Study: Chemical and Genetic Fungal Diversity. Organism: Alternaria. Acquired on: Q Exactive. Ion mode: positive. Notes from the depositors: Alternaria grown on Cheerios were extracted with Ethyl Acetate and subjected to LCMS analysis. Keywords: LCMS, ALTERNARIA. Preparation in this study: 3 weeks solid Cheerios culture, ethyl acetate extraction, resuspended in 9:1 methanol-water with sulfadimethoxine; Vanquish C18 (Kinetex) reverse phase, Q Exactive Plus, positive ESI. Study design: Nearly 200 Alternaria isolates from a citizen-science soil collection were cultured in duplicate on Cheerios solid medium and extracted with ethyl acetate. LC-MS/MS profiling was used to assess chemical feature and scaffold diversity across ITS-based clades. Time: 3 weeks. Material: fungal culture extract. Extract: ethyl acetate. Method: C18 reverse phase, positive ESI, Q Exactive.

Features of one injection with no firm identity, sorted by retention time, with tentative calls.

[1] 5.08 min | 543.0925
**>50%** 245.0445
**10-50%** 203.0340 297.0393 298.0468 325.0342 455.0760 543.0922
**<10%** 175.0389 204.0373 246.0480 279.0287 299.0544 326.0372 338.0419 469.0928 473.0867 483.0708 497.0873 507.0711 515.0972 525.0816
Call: C29H19O11+; most likely C29H18O11 as [M+H]+. No structure assigned. Estimated probability 0.89.
Annotated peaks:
  175.0389: C10H7O3+
  203.0340: C11H7O4+
  245.0445: C13H9O5+
  297.0393: C16H9O6+
  298.0468: C16H10O6+•
  299.0544: C16H11O6+
  325.0342: C17H9O7+
  455.0760: C26H15O8+
  473.0867: C26H17O9+
  483.0708: C27H15O9+
  497.0873: C28H17O9+
  507.0711: C29H15O9+
  515.0972: C28H19O10+
  525.0816: C29H17O10+
  543.0922: C29H19O11+ (precursor)

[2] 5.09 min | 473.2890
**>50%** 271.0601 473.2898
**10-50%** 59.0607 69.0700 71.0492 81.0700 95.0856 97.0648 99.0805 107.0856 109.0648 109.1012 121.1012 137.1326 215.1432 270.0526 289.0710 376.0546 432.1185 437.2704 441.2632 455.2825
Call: Composition C28H41O6+; not identified further. Estimated probability 0.99.
Annotated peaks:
  69.0700: C5H9+
  71.0492: C4H7O+
  81.0700: C6H9+
  95.0856: C7H11+
  97.0648: C6H9O+
  99.0805: C6H11O+
  107.0856: C8H11+
  109.0648: C7H9O+
  109.1012: C8H13+
  137.1326: C10H17+
  215.1432: C15H19O+
  289.0710: C15H13O6+
  441.2632: C27H37O5+
  473.2898: C28H41O6+ (precursor)

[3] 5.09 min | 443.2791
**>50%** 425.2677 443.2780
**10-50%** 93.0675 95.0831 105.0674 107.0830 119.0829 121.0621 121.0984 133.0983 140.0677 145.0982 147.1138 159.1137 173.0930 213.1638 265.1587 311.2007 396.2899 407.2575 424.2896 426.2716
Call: Composition C27H39O5+; not identified further. A better scan would help confirm this. Much of the strong signal is not assigned to this ion.

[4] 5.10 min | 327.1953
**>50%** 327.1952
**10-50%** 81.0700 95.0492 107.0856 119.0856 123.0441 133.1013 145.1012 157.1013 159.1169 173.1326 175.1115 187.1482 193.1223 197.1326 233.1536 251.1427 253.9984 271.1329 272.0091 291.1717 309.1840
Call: Composition C21H27O3+; not identified further. Estimated probability 1.00.
Annotated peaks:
  81.0700: C6H9+
  95.0492: C6H7O+
  107.0856: C8H11+
  119.0856: C9H11+
  123.0441: C7H7O2+
  133.1013: C10H13+
  145.1012: C11H13+
  157.1013: C12H13+
  159.1169: C12H15+
  173.1326: C13H17+
  175.1115: C12H15O+
  187.1482: C14H19+
  193.1223: C12H17O2+
  197.1326: C15H17+
  233.1536: C15H21O2+
  251.1427: C18H19O+
  271.1329: C17H19O3+
  309.1840: C21H25O2+
  327.1952: C21H27O3+ (precursor)

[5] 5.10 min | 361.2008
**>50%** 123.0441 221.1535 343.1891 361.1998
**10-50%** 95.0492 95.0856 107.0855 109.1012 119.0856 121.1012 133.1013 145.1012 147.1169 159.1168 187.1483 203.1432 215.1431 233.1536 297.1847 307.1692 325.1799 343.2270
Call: C21H29O5+; most likely C21H28O5 as [M+H]+. No structure assigned. Estimated probability 0.87.
Annotated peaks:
  95.0492: C6H7O+
  95.0856: C7H11+
  107.0855: C8H11+
  109.1012: C8H13+
  119.0856: C9H11+
  123.0441: C7H7O2+
  133.1013: C10H13+
  145.1012: C11H13+
  147.1169: C11H15+
  159.1168: C12H15+
  187.1483: C14H19+
  203.1432: C14H19O+
  215.1431: C15H19O+
  221.1535: C14H21O2+
  233.1536: C15H21O2+
  297.1847: C20H25O2+
  307.1692: C21H23O2+
  325.1799: C21H25O3+
  361.1998: C21H29O5+ (precursor)

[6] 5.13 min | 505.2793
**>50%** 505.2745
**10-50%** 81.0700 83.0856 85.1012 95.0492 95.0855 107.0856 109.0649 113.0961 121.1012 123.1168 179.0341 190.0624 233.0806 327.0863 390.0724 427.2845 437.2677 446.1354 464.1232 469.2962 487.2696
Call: Losses from the precursor: H2O to 487.2696. Ranked ion formulas (unconfirmed): C28H41O8+ (77% of fragment height). If right, neutral C28H40O8, [M+H]+. If C28H41O8+: assigned ions: 487.2696 C28H39O7+, 427.2845 C27H39O4+, 233.0806 C13H13O4+, 179.0341 C9H7O4+, 123.1168 C9H15+, 113.0961 C7H13O+, 109.0649 C7H9O+, 107.0856 C8H11+, 95.0855 C7H11+, 95.0492 C6H7O+, 85.1012 C6H13+, 83.0856 C6H11+, 81.0700 C6H9+.

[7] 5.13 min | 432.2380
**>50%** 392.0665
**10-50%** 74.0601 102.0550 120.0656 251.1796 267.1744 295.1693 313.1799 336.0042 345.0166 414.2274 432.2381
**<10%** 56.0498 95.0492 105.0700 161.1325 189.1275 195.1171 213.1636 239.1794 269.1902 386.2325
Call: Tentative composition C24H34NO6+. Estimated probability 0.77.
Annotated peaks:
  56.0498: C3H6N+
  74.0601: C3H8NO+
  95.0492: C6H7O+
  102.0550: C4H8NO2+
  105.0700: C8H9+
  120.0656: C4H10NO3+
  161.1325: C12H17+
  189.1275: C13H17O+
  195.1171: C15H15+
  213.1636: C16H21+
  239.1794: C18H23+
  251.1796: C19H23+
  267.1744: C19H23O+
  269.1902: C19H25O+
  295.1693: C20H23O2+
  313.1799: C20H25O3+
  386.2325: C23H32NO4+
  414.2274: C24H32NO5+
  432.2381: C24H34NO6+ (precursor)

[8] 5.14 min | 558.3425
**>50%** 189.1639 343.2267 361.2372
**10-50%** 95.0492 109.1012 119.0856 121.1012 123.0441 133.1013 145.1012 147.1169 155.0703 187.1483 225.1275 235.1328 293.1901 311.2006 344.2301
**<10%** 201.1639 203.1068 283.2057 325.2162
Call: Tentative composition C32H48NO7+. A better scan would help confirm this. Estimated probability 0.78.
Annotated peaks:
  95.0492: C6H7O+
  109.1012: C8H13+
  119.0856: C9H11+
  123.0441: C7H7O2+
  133.1013: C10H13+
  145.1012: C11H13+
  147.1169: C11H15+
  155.0703: C8H11O3+
  187.1483: C14H19+
  189.1639: C14H21+
  201.1639: C15H21+
  203.1068: C13H15O2+
  225.1275: C16H17O+
  235.1328: C14H19O3+
  283.2057: C20H27O+
  293.1901: C21H25O+
  311.2006: C21H27O2+
  325.2162: C22H29O2+
  343.2267: C22H31O3+
  361.2372: C22H33O4+

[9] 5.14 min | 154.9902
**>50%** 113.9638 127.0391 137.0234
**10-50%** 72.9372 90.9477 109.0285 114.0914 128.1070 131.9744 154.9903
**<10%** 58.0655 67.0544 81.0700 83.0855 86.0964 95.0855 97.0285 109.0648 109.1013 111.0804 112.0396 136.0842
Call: Likely iron adduct ion: FeC4H7N2O+. Estimated probability 0.93.

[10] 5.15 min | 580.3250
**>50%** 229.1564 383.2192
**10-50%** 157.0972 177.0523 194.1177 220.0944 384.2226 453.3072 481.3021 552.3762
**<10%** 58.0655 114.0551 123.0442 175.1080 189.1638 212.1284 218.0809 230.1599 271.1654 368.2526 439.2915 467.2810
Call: Small ions: 157.0972 C7H13N2O2+, 58.0655 C3H8N+.

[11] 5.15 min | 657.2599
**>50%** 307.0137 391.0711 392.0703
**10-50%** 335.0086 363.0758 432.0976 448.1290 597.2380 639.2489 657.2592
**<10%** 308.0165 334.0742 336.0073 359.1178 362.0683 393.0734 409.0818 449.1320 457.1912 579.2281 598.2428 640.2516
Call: Losses from the precursor: H2O to 639.2489, C2H4O2 to 597.2380.

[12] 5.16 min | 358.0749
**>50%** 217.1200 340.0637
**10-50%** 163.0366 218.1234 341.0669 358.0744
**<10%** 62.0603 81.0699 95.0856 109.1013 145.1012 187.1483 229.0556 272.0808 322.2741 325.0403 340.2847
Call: Losses from the precursor: H2O to 340.0637. Small ions: 62.0603 C2H8NO+.

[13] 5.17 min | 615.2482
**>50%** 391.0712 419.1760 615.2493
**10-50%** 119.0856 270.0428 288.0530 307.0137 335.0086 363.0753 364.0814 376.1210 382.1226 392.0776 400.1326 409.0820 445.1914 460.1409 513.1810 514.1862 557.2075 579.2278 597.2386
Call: Losses from the precursor: H2O to 597.2386, 2 H2O to 579.2278. Small ions: 119.0856 C9H11+. Ranked ion formulas (unconfirmed): C30H39N4O8S+ (96% of fragment height).

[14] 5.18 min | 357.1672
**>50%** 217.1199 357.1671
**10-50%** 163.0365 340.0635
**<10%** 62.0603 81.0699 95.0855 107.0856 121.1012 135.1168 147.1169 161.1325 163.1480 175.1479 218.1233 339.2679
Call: C19H26NaO5+; most likely C19H26O5 as [M+Na]+. No structure assigned. Estimated probability 0.87.
Annotated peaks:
  161.1325: C12H17+
  163.0365: C7H8NaO3+
  217.1199: C12H18NaO2+
  357.1671: C19H26NaO5+ (precursor)

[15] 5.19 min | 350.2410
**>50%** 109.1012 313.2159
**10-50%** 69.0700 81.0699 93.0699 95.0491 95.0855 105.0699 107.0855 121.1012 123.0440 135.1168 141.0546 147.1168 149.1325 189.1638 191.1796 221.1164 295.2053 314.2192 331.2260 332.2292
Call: Tentative composition C21H33O4+. What was isolated is the M+1 isotope of that ion. Estimated probability 0.76.

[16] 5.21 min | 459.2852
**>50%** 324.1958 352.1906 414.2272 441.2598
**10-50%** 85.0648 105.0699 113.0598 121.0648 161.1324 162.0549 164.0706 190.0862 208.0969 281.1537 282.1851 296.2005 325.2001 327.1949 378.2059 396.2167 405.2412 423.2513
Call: Tentative composition C26H39N2O5+. Estimated probability 0.77.
Annotated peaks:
  85.0648: C5H9O+
  105.0699: C8H9+
  113.0598: C6H9O2+
  121.0648: C8H9O+
  161.1324: C12H17+
  162.0549: C9H8NO2+
  164.0706: C9H10NO2+
  190.0862: C11H12NO2+
  208.0969: C11H14NO3+
  281.1537: C19H21O2+
  282.1851: C19H24NO+
  296.2005: C20H26NO+
  324.1958: C21H26NO2+
  327.1949: C21H27O3+
  378.2059: C24H28NO3+
  396.2167: C24H30NO4+
  414.2272: C24H32NO5+

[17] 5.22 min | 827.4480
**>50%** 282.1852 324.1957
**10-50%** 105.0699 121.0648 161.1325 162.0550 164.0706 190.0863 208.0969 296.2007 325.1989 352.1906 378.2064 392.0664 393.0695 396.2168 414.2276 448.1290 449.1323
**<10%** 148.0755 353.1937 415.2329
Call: Tentative composition C48H63N2O10+. Estimated probability 0.77.
Annotated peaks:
  105.0699: C8H9+
  121.0648: C8H9O+
  148.0755: C9H10NO+
  161.1325: C12H17+
  162.0550: C9H8NO2+
  164.0706: C9H10NO2+
  190.0863: C11H12NO2+
  208.0969: C11H14NO3+
  282.1852: C19H24NO+
  296.2007: C20H26NO+
  324.1957: C21H26NO2+
  352.1906: C22H26NO3+
  378.2064: C24H28NO3+
  396.2168: C24H30NO4+
  414.2276: C24H32NO5+

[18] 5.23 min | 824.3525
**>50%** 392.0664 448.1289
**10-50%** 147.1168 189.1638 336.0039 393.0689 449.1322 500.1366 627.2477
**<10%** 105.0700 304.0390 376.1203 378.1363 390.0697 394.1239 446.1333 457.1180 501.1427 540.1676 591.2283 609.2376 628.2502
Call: Small ions: 147.1168 C11H15+, 105.0700 C8H9+.

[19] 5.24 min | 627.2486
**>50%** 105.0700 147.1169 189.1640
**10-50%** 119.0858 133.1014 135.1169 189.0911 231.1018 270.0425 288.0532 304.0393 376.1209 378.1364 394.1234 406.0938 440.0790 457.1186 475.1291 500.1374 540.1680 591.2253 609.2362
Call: Small ions: 147.1169 C11H15+, 135.1169 C10H15+, 133.1014 C10H13+, 119.0858 C9H11+, 105.0700 C8H9+.

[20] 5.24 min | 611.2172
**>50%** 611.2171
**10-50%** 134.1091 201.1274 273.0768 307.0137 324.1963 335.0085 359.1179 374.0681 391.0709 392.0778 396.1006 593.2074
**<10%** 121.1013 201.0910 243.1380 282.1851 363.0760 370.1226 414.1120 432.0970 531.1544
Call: Losses from the precursor: H2O to 593.2074. Ranked ion formulas (unconfirmed): C30H35N4O8S+ (96% of fragment height).

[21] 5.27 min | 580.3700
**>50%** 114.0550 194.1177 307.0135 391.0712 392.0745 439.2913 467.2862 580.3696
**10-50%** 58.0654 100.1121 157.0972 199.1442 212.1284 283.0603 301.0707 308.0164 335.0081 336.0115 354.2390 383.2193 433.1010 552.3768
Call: Likely destruxin B2, CC(C)CC1OC(=O)CCNC(=O)C(C)N(C)C(=O)C(C(C)C)N(C)C(=O)C(C(C)C)NC(=O)C2CCCN2C1=O or a close isomer (C29H49N5O7, [M+H]+). Class: Peptidomimetics. Estimated probability 0.82.
Structure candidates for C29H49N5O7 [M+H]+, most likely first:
  29% destruxin B2, CC(C)CC1OC(=O)CCNC(=O)C(C)N(C)C(=O)C(C(C)C)N(C)C(=O)C(C(C)C)NC(=O)C2CCCN2C1=O
  71% not listed
Annotated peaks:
  58.0654: C3H8N+
  100.1121: C6H14N+
  114.0550: C5H8NO2+
  157.0972: C7H13N2O2+
  194.1177: C11H16NO2+
  199.1442: C10H19N2O2+
  212.1284: C11H18NO3+
  283.0603: C16H11O5+
  301.0707: C16H13O6+
  354.2390: C18H32N3O4+
  439.2913: C22H39N4O5+
  467.2862: C23H39N4O6+
  552.3768: C28H50N5O6+
  580.3696: C29H50N5O7+ (precursor)

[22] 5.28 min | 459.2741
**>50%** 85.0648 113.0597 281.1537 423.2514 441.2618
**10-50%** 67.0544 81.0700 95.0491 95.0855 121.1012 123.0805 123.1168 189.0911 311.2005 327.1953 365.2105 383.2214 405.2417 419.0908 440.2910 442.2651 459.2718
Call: C27H39O6+; most likely C27H38O6 as [M+H]+. No structure assigned. Estimated probability 0.72.
Annotated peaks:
  67.0544: C5H7+
  81.0700: C6H9+
  85.0648: C5H9O+
  95.0491: C6H7O+
  95.0855: C7H11+
  113.0597: C6H9O2+
  123.0805: C8H11O+
  123.1168: C9H15+
  189.0911: C12H13O2+
  281.1537: C19H21O2+
  311.2005: C21H27O2+
  327.1953: C21H27O3+
  365.2105: C24H29O3+
  383.2214: C24H31O4+
  405.2417: C27H33O3+
  459.2718: C27H39O6+ (precursor)
